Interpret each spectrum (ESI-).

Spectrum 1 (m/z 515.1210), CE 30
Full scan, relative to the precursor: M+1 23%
- low abundance (below 15%): 135.045 [C8H7O2-] 155.031 161.022
- less abundant (15-50%): 173.046 [C7H9O5-] 353.088 [C16H17O9- (loss of C9H6O3)]
- abundant (above 50% of base peak): 179.034 [C9H7O4- caffeate] 191.056 [C7H11O6- quinate]
Call: Likely 3,4-di-O-caffeoylquinic acid, O=C(C=Cc1ccc(O)c(O)c1)OC1CC(O)(C(=O)O)CC(O)C1OC(=O)C=Cc1ccc(O)c(O)c1 (C25H24O12, [M-H]-). Class: Organooxygen compounds. (p = 0.70). Eluted at 312 s.
Structure candidates for C25H24O12 [M-H]-, most likely first: 3,4-di-O-caffeoylquinic acid, O=C(C=Cc1ccc(O)c(O)c1)OC1CC(O)(C(=O)O)CC(O)C1OC(=O)C=Cc1ccc(O)c(O)c1 0.70; Isochlorogenic acid A, O=C(C=Cc1ccc(O)c(O)c1)OC1CC(O)(C(=O)O)CC(OC(=O)C=Cc2ccc(O)c(O)c2)C1O 0.05; other 0.25

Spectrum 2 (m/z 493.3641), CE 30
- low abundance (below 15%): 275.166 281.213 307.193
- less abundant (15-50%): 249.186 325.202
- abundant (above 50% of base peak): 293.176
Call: Formula candidates: C28H49N2O5- 0.30. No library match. The spectrum may be mixed. Eluted at 315 s.

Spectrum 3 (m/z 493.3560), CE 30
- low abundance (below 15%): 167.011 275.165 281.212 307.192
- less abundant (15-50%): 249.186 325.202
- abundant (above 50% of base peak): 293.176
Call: Formula candidates: C29H49O6- 0.30; C30H45N4O2- 0.12. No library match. The spectrum may be mixed. Eluted at 321 s.

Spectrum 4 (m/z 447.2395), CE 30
- less abundant (15-50%): 133.030 279.233 [C18H31O2- (loss of C7H4O5)] 285.212
- abundant (above 50% of base peak): 161.024 [C9H5O3-]
Call: Likely formula C25H36O7 ([M-H]-, ion C25H35O7-). This scan alone may not settle the call. (p = 0.92). Eluted at 324 s.

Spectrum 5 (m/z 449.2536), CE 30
- low abundance (below 15%): 135.047
- less abundant (15-50%): 287.219 449.259
- abundant (above 50% of base peak): 161.024 [C9H5O3-]
Call: Likely formula C25H38O7 ([M-H]-, ion C25H37O7-). Class: Fatty Acyls. (p = 0.75). Eluted at 327 s.

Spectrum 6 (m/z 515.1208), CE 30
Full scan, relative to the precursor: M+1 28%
- less abundant (15-50%): 135.045 [C8H7O2-] 353.087 [C16H17O9- (loss of C9H6O3)]
- abundant (above 50% of base peak): 173.045 [C7H9O5-] 179.035 [C9H7O4- caffeate] 191.056 [C7H11O6- quinate]
Call: Likely 3,4-di-O-caffeoylquinic acid, O=C(C=Cc1ccc(O)c(O)c1)OC1CC(O)(C(=O)O)CC(O)C1OC(=O)C=Cc1ccc(O)c(O)c1 (C25H24O12, [M-H]-). Class: Organooxygen compounds. (p = 0.70). Eluted at 333 s.
Structure candidates for C25H24O12 [M-H]-, most likely first: 3,4-di-O-caffeoylquinic acid, O=C(C=Cc1ccc(O)c(O)c1)OC1CC(O)(C(=O)O)CC(O)C1OC(=O)C=Cc1ccc(O)c(O)c1 0.70; Isochlorogenic acid A, O=C(C=Cc1ccc(O)c(O)c1)OC1CC(O)(C(=O)O)CC(OC(=O)C=Cc2ccc(O)c(O)c2)C1O 0.05; other 0.25

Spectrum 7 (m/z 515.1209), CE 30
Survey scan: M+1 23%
- less abundant (15-50%): 135.045 [C8H7O2-] 353.087 [C16H17O9- (loss of C9H6O3)]
- abundant (above 50% of base peak): 173.045 [C7H9O5-] 179.035 [C9H7O4- caffeate] 191.057 [C7H11O6- quinate]
Call: Likely 3,4-di-O-caffeoylquinic acid, O=C(C=Cc1ccc(O)c(O)c1)OC1CC(O)(C(=O)O)CC(O)C1OC(=O)C=Cc1ccc(O)c(O)c1 (C25H24O12, [M-H]-). Class: Organooxygen compounds. (p = 0.70). Eluted at 354 s.
Structure candidates for C25H24O12 [M-H]-, most likely first: 3,4-di-O-caffeoylquinic acid, O=C(C=Cc1ccc(O)c(O)c1)OC1CC(O)(C(=O)O)CC(O)C1OC(=O)C=Cc1ccc(O)c(O)c1 0.70; Isochlorogenic acid A, O=C(C=Cc1ccc(O)c(O)c1)OC1CC(O)(C(=O)O)CC(OC(=O)C=Cc2ccc(O)c(O)c2)C1O 0.05; other 0.25

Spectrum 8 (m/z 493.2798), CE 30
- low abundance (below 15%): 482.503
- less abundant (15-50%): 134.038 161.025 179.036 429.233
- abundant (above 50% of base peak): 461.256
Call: Likely formula C27H42O8 ([M-H]-, ion C27H41O8-). Eluted at 360 s.

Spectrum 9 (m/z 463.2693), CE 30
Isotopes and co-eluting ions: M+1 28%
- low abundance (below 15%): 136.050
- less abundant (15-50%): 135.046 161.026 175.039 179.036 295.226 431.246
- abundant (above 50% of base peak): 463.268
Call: Best ion formula, uncertain: C26H39O7-. This scan alone may not settle the call. Eluted at 362 s.

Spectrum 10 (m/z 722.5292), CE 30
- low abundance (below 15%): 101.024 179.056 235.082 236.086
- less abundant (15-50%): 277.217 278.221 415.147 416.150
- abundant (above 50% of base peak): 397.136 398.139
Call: Low-mass fragments fit 101.024 C4H5O3-. No formula scored well. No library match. The spectrum may be mixed. Eluted at 377 s.

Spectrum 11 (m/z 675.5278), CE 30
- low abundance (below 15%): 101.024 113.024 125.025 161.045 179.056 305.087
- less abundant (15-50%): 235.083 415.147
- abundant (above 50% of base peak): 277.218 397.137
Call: Low-mass fragments fit 125.025 C6H5O3-, 113.024 C5H5O3-, 101.024 C4H5O3-. No formula scored well. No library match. The spectrum may be mixed. Eluted at 377 s.

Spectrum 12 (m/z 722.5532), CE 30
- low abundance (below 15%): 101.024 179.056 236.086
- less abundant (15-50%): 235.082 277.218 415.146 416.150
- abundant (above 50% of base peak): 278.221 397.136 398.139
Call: Low-mass fragments fit 101.024 C4H5O3-. No formula scored well. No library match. The spectrum may be mixed. Eluted at 378 s.

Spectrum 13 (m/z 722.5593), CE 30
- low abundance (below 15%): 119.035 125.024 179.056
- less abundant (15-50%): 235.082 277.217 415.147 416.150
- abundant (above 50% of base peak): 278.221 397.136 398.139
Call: Low-mass fragments fit 125.024 C6H5O3-, 119.035 C4H7O4-. No formula scored well. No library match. The spectrum may be mixed. Eluted at 384 s.

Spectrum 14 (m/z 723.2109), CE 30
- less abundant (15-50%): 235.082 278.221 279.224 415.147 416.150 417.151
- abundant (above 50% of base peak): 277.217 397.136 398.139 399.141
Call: No formula scored well. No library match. The spectrum may be mixed. Eluted at 385 s.

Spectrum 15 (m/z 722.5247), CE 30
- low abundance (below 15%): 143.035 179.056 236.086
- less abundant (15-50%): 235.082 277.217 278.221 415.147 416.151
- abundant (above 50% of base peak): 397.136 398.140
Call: Low-mass fragments fit 143.035 C6H7O4-. No formula scored well. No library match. The spectrum may be mixed. Eluted at 385 s.

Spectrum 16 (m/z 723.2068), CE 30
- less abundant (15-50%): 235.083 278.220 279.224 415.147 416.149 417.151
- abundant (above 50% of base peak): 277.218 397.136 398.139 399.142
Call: No formula scored well. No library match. The spectrum may be mixed. Eluted at 385 s.

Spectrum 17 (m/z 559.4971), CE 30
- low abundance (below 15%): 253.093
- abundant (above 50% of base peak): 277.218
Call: Likely multiply charged ion. This ion alone may not settle the call. (p = 0.90) The spectrum may be mixed. Eluted at 400 s.

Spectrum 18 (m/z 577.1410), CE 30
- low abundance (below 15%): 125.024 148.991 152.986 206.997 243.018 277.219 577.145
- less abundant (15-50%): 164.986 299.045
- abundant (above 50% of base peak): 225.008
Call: Low-mass fragments fit 125.024 C6H5O3-. Formula candidates: C28H25N4O8S- 0.21. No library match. The spectrum may be mixed. Eluted at 401 s.

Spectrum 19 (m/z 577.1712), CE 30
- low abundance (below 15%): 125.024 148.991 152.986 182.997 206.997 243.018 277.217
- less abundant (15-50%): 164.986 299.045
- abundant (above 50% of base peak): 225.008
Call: Low-mass fragments fit 125.024 C6H5O3-. Formula candidates: C18H35N4O13P2- 0.10. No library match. The spectrum may be mixed. Eluted at 403 s.

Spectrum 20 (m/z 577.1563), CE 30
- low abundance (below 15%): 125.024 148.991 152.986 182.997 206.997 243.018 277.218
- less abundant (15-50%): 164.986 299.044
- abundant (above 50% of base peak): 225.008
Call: Low-mass fragments fit 125.024 C6H5O3-. Formula candidates: C31H29O9S- 0.14. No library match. The spectrum may be mixed. Eluted at 405 s.

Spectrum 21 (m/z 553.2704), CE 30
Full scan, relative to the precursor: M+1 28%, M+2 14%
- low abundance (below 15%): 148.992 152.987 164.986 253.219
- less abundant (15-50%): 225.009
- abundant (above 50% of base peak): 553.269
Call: Ion formula C25H45O11S-; adduct and structure open. This scan alone may not settle the call. Eluted at 411 s.

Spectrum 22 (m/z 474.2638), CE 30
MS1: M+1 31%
- less abundant (15-50%): 400.226 [C20H35NO5P- (loss of C3H6O2)]
- abundant (above 50% of base peak): 152.996 [C3H6O5P-] 171.006 [C3H8O6P-] 474.262 [C23H41NO7P- precursor]
Call: Best ion formula, uncertain: C23H41NO7P-. Class: Glycerophospholipids. (p = 0.78). Eluted at 412 s.

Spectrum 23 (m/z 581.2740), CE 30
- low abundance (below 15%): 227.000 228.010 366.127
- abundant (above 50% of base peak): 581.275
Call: Best ion formula, uncertain: C26H46O12P-. This scan alone may not settle the call. The spectrum may be mixed. Eluted at 413 s.

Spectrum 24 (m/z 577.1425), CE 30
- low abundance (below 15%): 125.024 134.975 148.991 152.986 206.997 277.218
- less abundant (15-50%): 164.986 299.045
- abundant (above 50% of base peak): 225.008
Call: Formula candidates: C24H33O12S2- 0.80. Top candidate: [M-H]- of C24H34O12S2. Under C24H33O12S2-: assigned ions: 299.045 C9H15O9S-, 277.218 C18H29O2-, 225.008 C6H9O7S-, 206.997 C6H7O6S-, 164.986 C4H5O5S-, 152.986 C3H5O5S-, 148.991 C4H5O4S-, 134.975 C3H3O4S-, 125.024 C6H5O3-. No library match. The spectrum may be mixed. Eluted at 415 s.

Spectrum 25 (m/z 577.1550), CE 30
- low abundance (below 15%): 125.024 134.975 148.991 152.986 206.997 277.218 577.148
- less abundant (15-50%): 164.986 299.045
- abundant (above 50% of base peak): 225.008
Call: Formula candidates: C31H29O9S- 0.76. Top candidate: [M-H]- of C31H30O9S. Under C31H29O9S-: fragment formulas: 299.045 C9H15O9S-, 225.008 C6H9O7S-, 206.997 C6H7O6S-, 164.986 C4H5O5S-, 152.986 C3H5O5S-, 148.991 C4H5O4S-, 134.975 C3H3O4S-, 125.024 C6H5O3-. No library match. The spectrum may be mixed. Eluted at 416 s.

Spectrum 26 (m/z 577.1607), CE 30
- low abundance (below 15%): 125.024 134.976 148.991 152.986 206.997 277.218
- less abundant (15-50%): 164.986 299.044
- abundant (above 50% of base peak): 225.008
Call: Formula candidates: C24H33O14S- 0.96. Top candidate: [M-H]- of C24H34O14S. Under C24H33O14S-: assigned ions: 299.044 C9H15O9S-, 277.218 C18H29O2-, 225.008 C6H9O7S-, 206.997 C6H7O6S-, 164.986 C4H5O5S-, 152.986 C3H5O5S-, 148.991 C4H5O4S-, 134.976 C3H3O4S-, 125.024 C6H5O3-. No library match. The spectrum may be mixed. Eluted at 417 s.

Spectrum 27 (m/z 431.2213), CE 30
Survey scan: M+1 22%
- low abundance (below 15%): 171.006 [C3H8O6P-]
- abundant (above 50% of base peak): 152.995 [C3H6O5P-]
Call: Likely formula C21H37O7P ([M-H]-, ion C21H36O7P-). Class: Glycerophospholipids. (p = 0.99). Eluted at 417 s.

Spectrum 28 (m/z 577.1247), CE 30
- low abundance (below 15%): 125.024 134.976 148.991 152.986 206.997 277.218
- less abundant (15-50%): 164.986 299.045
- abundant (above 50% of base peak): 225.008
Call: Formula candidates: C23H29O15S- 0.94. Top candidate: [M-H]- of C23H30O15S. Under C23H29O15S-: peaks explained: 299.045 C9H15O9S-, 225.008 C6H9O7S-, 206.997 C6H7O6S-, 164.986 C4H5O5S-, 152.986 C3H5O5S-, 148.991 C4H5O4S-, 134.976 C3H3O4S-, 125.024 C6H5O3-. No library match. The spectrum may be mixed. Eluted at 420 s.

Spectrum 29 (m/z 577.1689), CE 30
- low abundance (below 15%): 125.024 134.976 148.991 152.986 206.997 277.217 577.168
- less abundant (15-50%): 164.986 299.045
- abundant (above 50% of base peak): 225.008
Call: Low-mass fragments fit 125.024 C6H5O3-. Formula candidates: C18H35N4O13P2- 0.42. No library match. The spectrum may be mixed. Eluted at 420 s.

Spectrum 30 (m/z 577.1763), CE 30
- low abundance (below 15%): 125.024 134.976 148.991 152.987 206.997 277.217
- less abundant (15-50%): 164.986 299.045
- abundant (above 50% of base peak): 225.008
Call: Formula candidates: C28H33O11S- 0.79. Top candidate: [M-H]- of C28H34O11S. Under C28H33O11S-: fragments: 299.045 C9H15O9S-, 225.008 C6H9O7S-, 206.997 C6H7O6S-, 164.986 C4H5O5S-, 152.987 C3H5O5S-, 148.991 C4H5O4S-, 134.976 C3H3O4S-, 125.024 C6H5O3-. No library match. The spectrum may be mixed. Eluted at 422 s.

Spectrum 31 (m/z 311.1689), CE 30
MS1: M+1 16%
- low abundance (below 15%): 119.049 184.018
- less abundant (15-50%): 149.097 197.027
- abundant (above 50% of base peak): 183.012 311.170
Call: Low-mass fragments fit 149.097 C10H13O-. Formula candidates: C17H27O3S- 0.16. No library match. Eluted at 424 s.

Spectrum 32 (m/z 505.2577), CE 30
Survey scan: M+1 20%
- low abundance (below 15%): 249.063 280.238
- less abundant (15-50%): 152.996 [C3H6O5P-]
- abundant (above 50% of base peak): 255.233 [C16H31O2-] 277.217 [C18H29O2-]
Call: Tentatively the lipid LPG 18:3 (C24H43O9P, [M-H]-). (p = 0.51). Eluted at 428 s.

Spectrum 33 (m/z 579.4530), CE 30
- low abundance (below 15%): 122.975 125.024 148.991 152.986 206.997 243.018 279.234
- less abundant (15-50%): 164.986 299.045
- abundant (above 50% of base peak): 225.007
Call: Low-mass fragments fit 125.024 C6H5O3-. Formula candidates: C30H64N2O6P- 0.13. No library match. The spectrum may be mixed. Eluted at 434 s.

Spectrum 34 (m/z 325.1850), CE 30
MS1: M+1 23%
- low abundance (below 15%): 170.004 183.105 184.020 198.036
- less abundant (15-50%): 197.028 [C9H9O3S- (loss of C9H20)]
- abundant (above 50% of base peak): 183.012 [C8H7O3S- (loss of C10H22)] 325.185 [C18H29O3S- precursor]
Call: Tentatively 4-dodecan-6-ylbenzenesulfonic acid, CCCCCCC(CCCCC)c1ccc(S(=O)(=O)O)cc1 or a related isomer (C18H30O3S, [M-H]-). Class: Benzene and substituted derivatives. (p = 0.52). Eluted at 440 s.
Structure candidates for C18H30O3S [M-H]-, most likely first: 4-dodecan-3-ylbenzenesulfonic acid, CCCCCCCCCC(CC)c1ccc(S(=O)(=O)O)cc1 0.30; 4-dodecan-2-ylbenzenesulfonic acid, CCCCCCCCCCC(C)c1ccc(S(=O)(=O)O)cc1 0.09; 4-dodecan-6-ylbenzenesulfonic acid, CCCCCCC(CCCCC)c1ccc(S(=O)(=O)O)cc1 0.03; 4-(4,6,8-trimethylnonan-3-yl)benzenesulfonic acid, CCC(c1ccc(S(=O)(=O)O)cc1)C(C)CC(C)CC(C)C 0.03; other 0.55

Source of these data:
Sample origin: Ipomoea batatas
Mass spectrometer: Shimadzu LCMS-9030
Preparation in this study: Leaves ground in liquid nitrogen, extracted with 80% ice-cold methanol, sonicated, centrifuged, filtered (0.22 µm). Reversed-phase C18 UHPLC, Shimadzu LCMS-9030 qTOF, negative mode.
Material: leaves
Method: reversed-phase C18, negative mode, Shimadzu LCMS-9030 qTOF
Strain: Bellevue
Extract: 80% methanol
This injection: sample source: leaves Biological Replication
Dataset: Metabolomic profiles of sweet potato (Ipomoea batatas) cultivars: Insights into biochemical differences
